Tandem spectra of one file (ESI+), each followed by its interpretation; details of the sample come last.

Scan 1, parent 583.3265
strong (>30%): 217.1202 [C14H17O2+] 267.1718 [C19H23O+] 295.1676 [C20H23O2+] 313.1785 [C20H25O3+] 583.3260 [C34H47O8+ (precursor)]
medium (5-30%): 151.1149 177.0917 211.1131 225.1256 [C16H17O+] 227.1055 [C15H15O2+] 239.1429 249.1277 249.1631 [C19H21+] 251.1419 [C18H19O+] 253.1219 [C17H17O2+] 263.1430 267.1458 269.1468 277.1551 309.1448 314.1764 327.1587 [C20H23O4+]
Tentative composition C34H47O8+. Likely class: Prenol lipids. Confidence 0.57. Retention 573 s.

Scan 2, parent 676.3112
strong (>30%): 253.1213 [C17H17O2+] 267.1374 [C18H19O2+] 293.1524 [C20H21O2+]
medium (5-30%): 105.0330 [C7H5O+] 187.1123 235.1102 [C17H15O+] 249.1262 [C18H17O+] 250.1331 [C18H18O+•] 251.1394 254.1257 265.1572 [C19H21O+] 294.1554 309.1459 [C20H21O3+] 311.1631 [C20H23O3+] 338.1860 371.1628 [C25H23O3+] 397.1764 [C27H25O3+] 415.1884 [C27H27O4+]
weak (<5%): 225.1281 268.1404 275.1420 [C20H19O+] 381.2016
Ion C38H46NO10+, likely [M+NH4]+ of C38H42O10; structure open. This scan alone may not settle the call. Confidence 0.77. Retention 573 s.

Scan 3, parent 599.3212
strong (>30%): 327.1556 415.2088 [C24H31O6+] 433.2194 [C24H33O7+]
medium (5-30%): 107.0478 [C7H7O+] 135.0777 159.0805 [C11H11O+] 163.0754 [C10H11O2+] 165.0905 [C10H13O2+] 167.1059 [C10H15O2+] 171.0788 [C12H11O+] 173.0955 [C12H13O+] 213.1256 [C15H17O+] 215.1053 [C14H15O2+] 216.1122 229.1184 230.1298 [C15H18O2+•] 241.1191 269.1175 311.1657 313.1783 [C20H25O3+] 416.2143 434.2213
Tentative composition C34H47O9+. Confidence 0.56. Retention 574 s.

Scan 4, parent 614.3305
strong (>30%): 313.1785 [C20H25O3+]
medium (5-30%): 267.1728 [C19H23O+] 295.1680 [C20H23O2+] 309.1471 [C20H21O3+] 313.2166 314.1848 457.2163 458.2297
weak (<5%): 109.0998 135.0775 171.0786 189.0883 191.1018 225.1273 227.1373 253.1185 277.1558 296.1655 301.1787 311.1659 355.1879 [C22H27O4+] 397.2040
Ion C34H48NO9+, likely [M+NH4]+ of C34H44O9; structure open. Confidence 0.85. Retention 575 s.

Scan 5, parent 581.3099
strong (>30%): 415.2095 [C24H31O6+]
medium (5-30%): 135.0784 149.0948 [C10H13O+] 163.0755 175.0747 [C11H11O2+] 177.0878 [C9H14NaO2+] 197.0931 [C12H14NaO+] 199.1112 [C14H15O+] 217.1232 253.1623 [C11H25O6+] 267.1712 [C17H24NaO+] 269.1144 295.1706 313.1796 327.1567 [C20H23O4+] 416.2136 535.3099
weak (<5%): 107.0494 [C7H7O+] 227.1051 [C15H15O2+] 235.1326 [C14H19O3+] 251.1084 283.1674 [C19H23O2+]
Tentative composition C32H46NaO8+. This ion alone may not settle the call. Confidence 0.74. Retention 579 s.

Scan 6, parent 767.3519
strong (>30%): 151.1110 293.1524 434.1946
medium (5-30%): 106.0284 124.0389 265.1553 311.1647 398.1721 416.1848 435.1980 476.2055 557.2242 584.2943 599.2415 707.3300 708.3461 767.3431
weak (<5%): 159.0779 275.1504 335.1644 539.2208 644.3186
Mass differences fit C2H4O2 to 707.3300. Fragments with one fitting formula: 151.1110 C10H15O+, 124.0389 C6H6NO2+. Retention 579 s.

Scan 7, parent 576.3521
strong (>30%): 277.1566 [C20H21O+] 295.1681 [C20H23O2+] 313.1785 [C20H25O3+] 365.2103 383.2205 [C24H31O4+]
medium (5-30%): 225.1265 [C16H17O+] 267.1714 278.1649 296.1705 297.1503 366.2121 384.2200 471.2709 [C28H39O6+]
weak (<5%): 71.0506 121.0982 173.0950 183.1154 [C14H15+] 199.1107 239.1055 [C16H15O2+] 249.1647 279.1378 472.2699
Ion C32H50NO8+, likely [M+NH4]+ of C32H46O8; structure open. Confidence 0.78. Retention 580 s.

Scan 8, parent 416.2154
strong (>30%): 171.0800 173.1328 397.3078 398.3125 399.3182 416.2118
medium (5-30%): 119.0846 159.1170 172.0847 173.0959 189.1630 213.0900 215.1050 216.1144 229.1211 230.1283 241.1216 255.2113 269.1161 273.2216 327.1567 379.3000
Fragments with one fitting formula: 119.0846 C9H11+. Retention 580 s.

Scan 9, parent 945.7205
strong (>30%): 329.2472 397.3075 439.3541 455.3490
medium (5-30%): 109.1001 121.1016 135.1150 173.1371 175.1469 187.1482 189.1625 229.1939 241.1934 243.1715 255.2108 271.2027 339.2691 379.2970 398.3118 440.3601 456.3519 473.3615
Fragments with one fitting formula: 109.1001 C8H13+. Retention 581 s.

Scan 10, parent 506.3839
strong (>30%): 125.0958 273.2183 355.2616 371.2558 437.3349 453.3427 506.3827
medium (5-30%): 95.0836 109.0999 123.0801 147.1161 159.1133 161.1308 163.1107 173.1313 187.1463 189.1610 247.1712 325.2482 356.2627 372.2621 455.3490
Tentative composition C30H52NO5+. Much of the strong signal is not assigned to this ion. Retention 581 s.

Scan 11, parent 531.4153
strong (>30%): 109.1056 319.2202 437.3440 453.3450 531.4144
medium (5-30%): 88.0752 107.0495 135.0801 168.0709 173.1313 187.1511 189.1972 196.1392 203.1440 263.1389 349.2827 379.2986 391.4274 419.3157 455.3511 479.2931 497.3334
The ion is C32H55N2O4+. This ion alone may not settle the call. Retention 583 s.

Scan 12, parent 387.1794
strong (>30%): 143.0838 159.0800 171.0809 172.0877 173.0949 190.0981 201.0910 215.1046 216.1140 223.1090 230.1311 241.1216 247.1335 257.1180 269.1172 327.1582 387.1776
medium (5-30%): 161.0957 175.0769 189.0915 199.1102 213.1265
Mass differences fit C2H4O2 to 327.1582, C6H10O4 to 241.1216. Retention 584 s.

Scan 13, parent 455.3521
strong (>30%): 455.3503 [C30H47O3+ (precursor)]
medium (5-30%): 147.1161 [C11H15+] 173.1320 [C13H17+] 189.1633 [C14H21+] 315.2306 [C21H31O2+] 397.3096 [C27H41O2+ loss of C3H6O] 437.3389 [C30H45O2+ loss of H2O]
weak (<5%): 109.1013 [C8H13+] 119.0847 [C9H11+] 121.1010 133.1003 135.1168 [C10H15+] 149.1309 [C11H17+] 159.1157 [C12H15+] 161.1311 163.1460 175.1471 [C13H19+] 187.1475 [C14H19+] 191.1428 [C13H19O+] 207.1734 [C14H23O+] 379.2974 [C27H39O+ loss of C3H8O2] 419.3283 [C30H43O+ loss of 2 H2O]
The ion is C30H47O3+. This scan alone may not settle the call. Confidence 0.95. Retention 585 s.

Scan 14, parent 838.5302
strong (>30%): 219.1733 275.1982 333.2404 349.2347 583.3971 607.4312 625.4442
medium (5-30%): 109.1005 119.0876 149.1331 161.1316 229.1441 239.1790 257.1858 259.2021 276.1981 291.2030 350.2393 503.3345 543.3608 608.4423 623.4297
Fragments with one fitting formula: 109.1005 C8H13+. Retention 585 s.

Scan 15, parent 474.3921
strong (>30%): 439.3554 [C30H47O2+ loss of H2O + NH3]
medium (5-30%): 95.0853 [C7H11+] 109.1005 [C8H13+] 135.1173 175.1471 [C13H19+] 189.1634 [C14H21+] 243.1735 [C17H23O+] 261.1835 [C17H25O2+] 297.2191 301.2157 [C20H29O2+] 311.2363 315.2301 [C21H31O2+] 329.2466 [C22H33O2+] 397.3110 421.3446 [C30H45O+ loss of 2 H2O + NH3] 422.3478 440.3597 457.3651 [C30H49O3+ loss of NH3] 474.3893 [C30H52NO3+ (precursor)]
weak (<5%): 161.1318 173.1314 [C13H17+] 365.2829
Ion C30H52NO3+, likely [M+NH4]+ of C30H48O3; structure open. This scan alone may not settle the call. Confidence 0.78. Retention 587 s.

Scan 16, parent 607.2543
strong (>30%): 607.2531 [C35H35N4O6+ (precursor)]
medium (5-30%): 547.2314 [C33H31N4O4+ loss of C2H4O2]
weak (<5%): 107.0528 133.0631 133.1113 171.1237 [C7H15N4O+] 175.1136 177.0931 203.1420 [C14H19O+] 225.1272 [C16H17O+] 253.1479 257.1167 [C16H17O3+] 263.1483 269.1146 269.1514 [C18H21O2+] 291.1367 [C20H19O2+] 309.1509 [C23H19N+•] 313.1828 327.1546 [C15H23N2O6+] 548.2324 579.2581 [C34H35N4O5+ loss of CO] 589.2304
Tentative composition C35H35N4O6+. Confidence 0.54. Retention 587 s.

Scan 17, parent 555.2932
strong (>30%): 107.0482 [C7H7O+] 177.1259 [C12H17O+] 253.1207 [C17H17O2+] 267.1352 [C18H19O2+] 555.2896 [C32H43O8+ (precursor)]
medium (5-30%): 83.0854 [C6H11+] 149.0950 [C10H13O+] 191.1040 239.1069 239.1390 249.1256 [C18H17O+] 253.1490 267.1721 [C19H23O+] 277.1203 [C19H17O2+] 279.1407 281.1510 [C19H21O2+] 295.1656 297.1494 307.1371 [C13H23O8+] 309.1494 313.1745 325.1382
Tentative composition C32H43O8+. Confidence 0.56. Retention 587 s.

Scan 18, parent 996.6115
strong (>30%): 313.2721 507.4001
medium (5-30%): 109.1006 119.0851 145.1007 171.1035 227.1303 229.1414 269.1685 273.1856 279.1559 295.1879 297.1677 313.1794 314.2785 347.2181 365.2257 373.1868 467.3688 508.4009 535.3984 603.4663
Fragments with one fitting formula: 145.1007 C11H13+, 119.0851 C9H11+, 109.1006 C8H13+. Retention 590 s.

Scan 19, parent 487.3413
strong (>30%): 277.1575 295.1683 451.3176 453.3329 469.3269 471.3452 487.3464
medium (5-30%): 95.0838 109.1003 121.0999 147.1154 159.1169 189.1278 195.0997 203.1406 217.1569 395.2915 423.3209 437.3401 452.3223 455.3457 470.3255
Mass differences fit 2 H2O to 451.3176. Fragments with one fitting formula: 147.1154 C11H15+, 109.1003 C8H13+. Retention 591 s.

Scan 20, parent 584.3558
strong (>30%): 177.1269 [C12H17O+] 295.1684 [C20H23O2+] 313.1779 [C20H25O3+] 373.1990 [C22H29O5+]
medium (5-30%): 107.0483 [C7H7O+] 133.0641 [C9H9O+] 189.0897 [C12H13O2+] 199.1127 203.1437 255.1390 267.1723 [C19H23O+] 269.1512 [C18H21O2+] 277.1591 296.1729 314.1812 337.1797 355.1897 [C22H27O4+] 374.2009
weak (<5%): 159.0810 161.0965 239.1045 [C16H15O2+] 549.3194
Tentative composition C32H51NNaO7+. This ion alone may not settle the call. Confidence 0.78. Retention 591 s.

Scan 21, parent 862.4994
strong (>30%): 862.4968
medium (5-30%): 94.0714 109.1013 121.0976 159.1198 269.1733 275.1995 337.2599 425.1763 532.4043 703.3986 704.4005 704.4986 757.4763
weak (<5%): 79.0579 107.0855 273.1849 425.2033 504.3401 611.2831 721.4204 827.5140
Fragments with one fitting formula: 109.1013 C8H13+, 107.0855 C8H11+. Retention 593 s.

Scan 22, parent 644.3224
strong (>30%): 107.0488 [C7H7O+] 149.0956 [C10H13O+] 277.1557 295.1681 [C20H23O2+]
medium (5-30%): 124.0375 150.1000 249.1621 [C19H21+] 267.1732 [C19H23O+] 278.1576 296.1730 313.1773 [C20H25O3+] 418.1993 [C26H28NO4+] 460.2131 584.2970 [C36H42NO6+ loss of C2H4O2]
weak (<5%): 121.0997 183.1150 [C14H15+] 199.1120 211.1144 253.1218 262.1328 337.1808 585.2903
Tentative composition C38H46NO8+. This scan alone may not settle the call. Confidence 0.77. Retention 596 s.

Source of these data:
Organism: Euphorbia amygdaloides
Mass spectrometer: Maxis II q-TOF
Preparation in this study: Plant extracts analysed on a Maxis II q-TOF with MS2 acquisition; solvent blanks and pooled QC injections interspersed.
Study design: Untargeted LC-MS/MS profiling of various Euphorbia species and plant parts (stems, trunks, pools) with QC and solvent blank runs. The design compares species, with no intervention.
Data set: Various plant parts
Keywords: Euphorbia, LC-MS
